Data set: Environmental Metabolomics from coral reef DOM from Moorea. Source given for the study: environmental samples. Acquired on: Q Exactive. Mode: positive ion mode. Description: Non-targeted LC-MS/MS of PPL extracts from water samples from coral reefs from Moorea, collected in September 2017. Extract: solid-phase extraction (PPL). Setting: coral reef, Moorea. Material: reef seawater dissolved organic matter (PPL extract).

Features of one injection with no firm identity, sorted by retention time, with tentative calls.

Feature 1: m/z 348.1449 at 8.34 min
288.123 100 C16H18NO4+ (loss of C2H4O2)
242.082 60 C14H12NO3+
256.097 42 C15H14NO3+ (loss of C3H8O3)
284.092 38 C16H14NO4+ (loss of C2H8O2)
214.087 18 C13H12NO2+
316.116 10
216.066 9 C12H10NO3+
248.092 9 C13H14NO4+
228.103 9 C14H14NO2+
230.081 6 C13H12NO3+
186.091 4
188.070 3
348.145 3 C18H22NO6+ (precursor)
107.086 3
Interpretation: Likely formula C18H21NO6 ([M+H]+, ion C18H22NO6+).

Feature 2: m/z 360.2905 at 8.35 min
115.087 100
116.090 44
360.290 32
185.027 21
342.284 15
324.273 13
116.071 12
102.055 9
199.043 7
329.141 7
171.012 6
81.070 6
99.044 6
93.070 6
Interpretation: By mass alone: 116.071 C5H10NO2+, 115.087 C5H11N2O+, 102.055 C4H8NO2+, 99.044 C5H7O2+, 93.070 C7H9+, 81.070 C6H9+.

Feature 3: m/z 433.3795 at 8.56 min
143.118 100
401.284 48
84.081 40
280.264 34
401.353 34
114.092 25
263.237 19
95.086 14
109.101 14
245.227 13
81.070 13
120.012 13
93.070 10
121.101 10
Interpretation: Losses from the precursor: CH4O to 401.353. By mass alone: 143.118 C7H15N2O+, 121.101 C9H13+, 114.092 C6H12NO+, 109.101 C8H13+, 95.086 C7H11+, 93.070 C7H9+, 84.081 C5H10N+, 81.070 C6H9+.

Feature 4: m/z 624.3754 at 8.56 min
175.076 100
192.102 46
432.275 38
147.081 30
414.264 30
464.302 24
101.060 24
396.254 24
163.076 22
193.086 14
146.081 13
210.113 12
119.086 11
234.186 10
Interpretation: Candidate ion formulas, none certain: C33H54NO10+ 0.82. Top candidate: [M+NH4]+ of C33H50O10. Assuming C33H54NO10+: main product ions: 464.302 C26H42NO6+, 432.275 C25H38NO5+, 414.264 C25H36NO4+, 234.186 C15H24NO+, 210.113 C11H16NO3+, 193.086 C11H13O3+, 192.102 C11H14NO2+, 175.076 C11H11O2+, 163.076 C10H11O2+, 147.081 C10H11O+, 119.086 C9H11+, 101.060 C5H9O2+.

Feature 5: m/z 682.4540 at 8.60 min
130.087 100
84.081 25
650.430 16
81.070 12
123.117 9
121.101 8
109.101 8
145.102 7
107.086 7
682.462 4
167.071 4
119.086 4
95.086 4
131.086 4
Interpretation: Candidate ion formulas, none certain: C37H64NO10+ 0.77. Assuming C37H64NO10+: fragment formulas: 145.102 C11H13+, 123.117 C9H15+, 121.101 C9H13+, 109.101 C8H13+, 107.086 C8H11+, 81.070 C6H9+.

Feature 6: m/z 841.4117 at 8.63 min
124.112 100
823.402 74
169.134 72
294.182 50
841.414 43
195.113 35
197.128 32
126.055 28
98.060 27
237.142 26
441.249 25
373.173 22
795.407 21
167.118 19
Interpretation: Losses from the precursor: H2O to 823.402, CH2O2 to 795.407. By mass alone: 169.134 C9H17N2O+, 167.118 C9H15N2O+, 126.055 C6H8NO2+, 124.112 C8H14N+, 98.060 C5H8NO+.

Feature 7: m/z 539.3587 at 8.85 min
123.117 100 C9H15+
141.128 70 C9H17O+
81.070 53 C6H9+
95.086 27 C7H11+
131.086 25 C10H11+
145.101 23 C11H13+
225.185 22 C14H25O2+
107.086 20 C8H11+
109.101 20 C8H13+
121.101 19 C9H13+
123.081 19 C8H11O+
93.070 19 C7H9+
167.071 18 C9H11O3+
105.070 17 C8H9+
Interpretation: Likely formula C30H50O8 ([M+H]+, ion C30H51O8+).

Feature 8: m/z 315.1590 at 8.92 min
315.159 100 C19H23O4+ (precursor)
133.065 99 C9H9O+
217.087 27 C13H13O3+ (loss of C6H10O)
182.094 24 C10H14O3+•
105.070 23 C8H9+
297.184 23
225.044 20
269.034 17
107.086 16 C8H11+
135.081 16 C9H11O+
95.086 15 C7H11+
251.023 15
189.091 15 C12H13O2+
119.086 14 C9H11+
Interpretation: Tentative composition C19H23O4+.
